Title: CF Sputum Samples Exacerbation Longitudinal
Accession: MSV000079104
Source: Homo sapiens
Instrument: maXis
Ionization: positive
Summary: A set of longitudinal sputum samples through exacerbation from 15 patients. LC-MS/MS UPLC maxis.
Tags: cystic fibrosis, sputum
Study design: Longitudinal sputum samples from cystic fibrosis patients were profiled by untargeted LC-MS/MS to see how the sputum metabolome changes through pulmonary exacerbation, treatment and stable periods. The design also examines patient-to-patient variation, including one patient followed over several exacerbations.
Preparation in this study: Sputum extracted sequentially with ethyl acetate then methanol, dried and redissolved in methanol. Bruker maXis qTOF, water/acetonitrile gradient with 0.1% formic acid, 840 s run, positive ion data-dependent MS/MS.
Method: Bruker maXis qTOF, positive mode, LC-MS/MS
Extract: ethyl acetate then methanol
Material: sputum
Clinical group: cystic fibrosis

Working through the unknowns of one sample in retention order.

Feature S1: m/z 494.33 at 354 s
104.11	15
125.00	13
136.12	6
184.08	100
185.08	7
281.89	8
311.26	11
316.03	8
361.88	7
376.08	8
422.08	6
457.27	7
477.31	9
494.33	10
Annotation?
Tentatively the lipid LPC 16:1 (C24H48NO7P, [M+H]+).

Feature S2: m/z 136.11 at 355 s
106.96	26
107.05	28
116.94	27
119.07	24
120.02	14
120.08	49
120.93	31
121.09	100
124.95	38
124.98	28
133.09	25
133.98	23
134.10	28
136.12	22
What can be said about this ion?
Tentative composition C9H14N+. This spectrum alone may not be enough to confirm it.

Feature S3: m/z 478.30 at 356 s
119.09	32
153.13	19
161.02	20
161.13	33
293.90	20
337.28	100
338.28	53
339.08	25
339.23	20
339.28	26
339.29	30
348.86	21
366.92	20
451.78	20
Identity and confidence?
Tentative composition C23H45NO7P+. A better scan would help confirm this.

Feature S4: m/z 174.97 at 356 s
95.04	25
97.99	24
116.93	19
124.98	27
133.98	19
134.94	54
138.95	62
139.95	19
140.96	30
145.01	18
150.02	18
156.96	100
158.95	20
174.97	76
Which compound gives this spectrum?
Likely inorganic or metal-containing ion.

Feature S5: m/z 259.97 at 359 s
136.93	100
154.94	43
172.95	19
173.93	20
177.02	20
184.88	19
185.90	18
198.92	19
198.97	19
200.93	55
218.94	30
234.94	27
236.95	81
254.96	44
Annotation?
Likely inorganic or metal-containing ion.

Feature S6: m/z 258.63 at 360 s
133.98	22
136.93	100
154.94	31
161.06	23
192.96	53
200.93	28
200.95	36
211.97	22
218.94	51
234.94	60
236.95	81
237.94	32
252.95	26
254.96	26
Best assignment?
Likely inorganic or metal-containing ion.

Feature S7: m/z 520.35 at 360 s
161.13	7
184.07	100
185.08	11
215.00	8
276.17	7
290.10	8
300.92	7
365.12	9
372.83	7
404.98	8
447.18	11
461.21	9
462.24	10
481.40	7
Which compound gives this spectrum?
Tentatively the lipid LPC 18:2 (C26H50NO7P, [M+H]+). A better scan would help confirm this.

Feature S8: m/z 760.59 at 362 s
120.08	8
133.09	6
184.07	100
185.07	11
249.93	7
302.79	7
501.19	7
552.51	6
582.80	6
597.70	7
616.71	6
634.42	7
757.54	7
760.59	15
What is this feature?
Likely the lipid PC 34:1 (C42H82NO8P, [M+H]+). A better scan would help confirm this.

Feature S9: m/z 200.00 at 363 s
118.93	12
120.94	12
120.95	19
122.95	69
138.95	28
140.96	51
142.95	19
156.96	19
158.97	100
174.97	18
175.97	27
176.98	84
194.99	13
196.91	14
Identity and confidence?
Likely inorganic or metal-containing ion.

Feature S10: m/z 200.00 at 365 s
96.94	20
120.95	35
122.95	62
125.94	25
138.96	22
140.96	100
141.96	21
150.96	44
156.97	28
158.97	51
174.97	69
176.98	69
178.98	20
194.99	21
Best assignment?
Likely inorganic or metal-containing ion.

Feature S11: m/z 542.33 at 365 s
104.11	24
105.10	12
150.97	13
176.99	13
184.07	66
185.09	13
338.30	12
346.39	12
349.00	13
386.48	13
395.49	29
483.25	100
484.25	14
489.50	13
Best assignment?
Tentative composition C28H49NO7P+. A better scan would help confirm this.

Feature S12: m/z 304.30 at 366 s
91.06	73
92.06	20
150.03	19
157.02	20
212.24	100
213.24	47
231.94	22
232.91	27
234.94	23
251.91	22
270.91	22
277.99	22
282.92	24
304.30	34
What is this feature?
Tentatively Benzododecinium, CCCCCCCCCCCC[N+](C)(C)Cc1ccccc1 or a related isomer (C21H38N, [M]+).

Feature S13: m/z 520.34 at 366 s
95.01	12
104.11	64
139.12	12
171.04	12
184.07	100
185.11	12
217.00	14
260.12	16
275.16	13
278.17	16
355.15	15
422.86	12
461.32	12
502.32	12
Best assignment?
Tentatively the lipid LPC 18:2 (C26H50NO7P, [M+H]+).

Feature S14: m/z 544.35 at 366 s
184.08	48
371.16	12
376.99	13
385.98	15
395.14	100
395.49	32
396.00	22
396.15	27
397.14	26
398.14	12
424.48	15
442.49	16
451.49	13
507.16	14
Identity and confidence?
Tentative composition C28H51NO7P+. A better scan would help confirm this.

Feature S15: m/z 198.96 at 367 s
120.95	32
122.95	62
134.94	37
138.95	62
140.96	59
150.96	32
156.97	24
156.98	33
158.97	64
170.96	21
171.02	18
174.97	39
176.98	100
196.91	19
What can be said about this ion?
Likely inorganic or metal-containing ion.

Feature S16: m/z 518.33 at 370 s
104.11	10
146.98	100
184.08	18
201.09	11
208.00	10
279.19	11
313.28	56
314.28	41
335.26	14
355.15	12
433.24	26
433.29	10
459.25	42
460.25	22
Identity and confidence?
Composition C24H50NNaO7P+; not identified further. A better scan would help confirm this.

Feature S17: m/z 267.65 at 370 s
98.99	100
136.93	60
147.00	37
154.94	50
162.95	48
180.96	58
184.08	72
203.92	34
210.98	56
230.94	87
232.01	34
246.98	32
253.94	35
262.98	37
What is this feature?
Likely inorganic or metal-containing ion.

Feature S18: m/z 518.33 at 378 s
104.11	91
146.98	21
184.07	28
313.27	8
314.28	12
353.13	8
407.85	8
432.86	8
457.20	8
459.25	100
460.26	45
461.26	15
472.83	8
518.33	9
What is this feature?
Tentatively the lipid LPC 16:0 (C24H50NO7P, [M+Na]+).

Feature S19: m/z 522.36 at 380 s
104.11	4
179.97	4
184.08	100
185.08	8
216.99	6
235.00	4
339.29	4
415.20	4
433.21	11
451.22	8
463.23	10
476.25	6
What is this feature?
Tentative composition C26H53NO7P+.

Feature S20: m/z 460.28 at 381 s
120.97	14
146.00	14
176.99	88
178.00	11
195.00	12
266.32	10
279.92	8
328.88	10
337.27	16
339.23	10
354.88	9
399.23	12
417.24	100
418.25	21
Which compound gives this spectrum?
Tentatively the lipid LPE O-16:1 (C21H44NO6P, [M+Na]+). A better scan would help confirm this.

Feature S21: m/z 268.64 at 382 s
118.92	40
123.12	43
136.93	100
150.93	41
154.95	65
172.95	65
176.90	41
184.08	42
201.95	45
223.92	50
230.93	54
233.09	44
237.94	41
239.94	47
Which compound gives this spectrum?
Likely inorganic or metal-containing ion.

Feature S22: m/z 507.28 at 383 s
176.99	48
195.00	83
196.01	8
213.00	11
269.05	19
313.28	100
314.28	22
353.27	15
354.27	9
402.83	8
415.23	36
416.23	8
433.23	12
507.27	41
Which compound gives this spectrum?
Composition C22H45NaO9P+; not identified further. Likely class: Glycerophospholipids. This ion alone may not settle the call.

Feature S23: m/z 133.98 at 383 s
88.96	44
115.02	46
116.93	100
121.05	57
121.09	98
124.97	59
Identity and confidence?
Likely inorganic or metal-containing ion.

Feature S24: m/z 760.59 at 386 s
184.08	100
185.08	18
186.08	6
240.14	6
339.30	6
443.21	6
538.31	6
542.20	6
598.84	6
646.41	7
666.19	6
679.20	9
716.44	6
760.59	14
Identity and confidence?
Ion C42H83NO8P+, likely [M+H]+ of C42H82NO8P; structure open. Likely class: Glycerophospholipids.

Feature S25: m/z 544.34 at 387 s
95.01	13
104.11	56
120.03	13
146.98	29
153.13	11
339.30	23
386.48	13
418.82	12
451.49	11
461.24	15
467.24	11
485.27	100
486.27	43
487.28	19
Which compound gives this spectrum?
Tentative composition C28H51NO7P+. A better scan would help confirm this.

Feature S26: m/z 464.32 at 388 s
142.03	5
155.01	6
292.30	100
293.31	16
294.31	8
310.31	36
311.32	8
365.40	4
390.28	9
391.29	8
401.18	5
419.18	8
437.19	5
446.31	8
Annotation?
Tentatively the lipid LPE O-18:2 (C23H46NO6P, [M+H]+). A better scan would help confirm this.

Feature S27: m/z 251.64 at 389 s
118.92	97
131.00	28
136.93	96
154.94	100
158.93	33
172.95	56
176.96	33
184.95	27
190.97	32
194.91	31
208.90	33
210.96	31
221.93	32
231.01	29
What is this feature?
Likely inorganic or metal-containing ion.

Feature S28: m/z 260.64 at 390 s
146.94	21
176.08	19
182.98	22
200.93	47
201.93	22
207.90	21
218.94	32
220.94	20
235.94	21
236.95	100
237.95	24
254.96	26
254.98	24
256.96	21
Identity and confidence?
Likely inorganic or metal-containing ion.

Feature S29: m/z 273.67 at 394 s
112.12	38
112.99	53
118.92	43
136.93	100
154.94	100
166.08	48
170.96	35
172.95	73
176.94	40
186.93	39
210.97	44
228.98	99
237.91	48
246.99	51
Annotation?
Likely inorganic or metal-containing ion.
